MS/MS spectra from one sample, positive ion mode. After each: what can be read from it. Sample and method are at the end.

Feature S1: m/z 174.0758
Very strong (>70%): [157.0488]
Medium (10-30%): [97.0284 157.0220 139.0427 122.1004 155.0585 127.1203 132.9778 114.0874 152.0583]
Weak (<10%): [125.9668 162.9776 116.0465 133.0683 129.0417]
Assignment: Tentative composition C7H12NO4+. tR 0.6 min.
Fragment ions: 157.0488 = C7H9O4+ (NH3 lost) | 97.0284 = C5H5O2+ (C2H7NO2 lost)

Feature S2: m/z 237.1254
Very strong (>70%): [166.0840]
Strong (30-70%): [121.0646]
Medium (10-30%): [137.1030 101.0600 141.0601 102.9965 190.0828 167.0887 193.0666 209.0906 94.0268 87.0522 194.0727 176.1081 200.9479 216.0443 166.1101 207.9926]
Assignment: Low-mass fragments fit 121.0646 C8H9O+, 101.0600 C5H9O2+. tR 0.9 min.

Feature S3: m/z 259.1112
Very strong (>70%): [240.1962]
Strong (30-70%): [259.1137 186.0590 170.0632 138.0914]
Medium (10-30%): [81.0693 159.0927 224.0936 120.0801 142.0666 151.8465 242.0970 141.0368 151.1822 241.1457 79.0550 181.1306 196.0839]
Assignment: Low-mass fragments fit 138.0914 C8H12NO+, 120.0801 C8H10N+, 81.0693 C6H9+, 79.0550 C6H7+. Possible markers: 120.0801 (phenylalanine immonium). tR 2.4 min.

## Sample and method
Organism: Homo sapiens
MS platform: maXis
Clinical group: liver cirrhosis
Extract: methanol-water (1:1)
Material: feces
Method: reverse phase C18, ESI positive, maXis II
Project: twin study
Tags: fecal, NAFLD, twins
Repository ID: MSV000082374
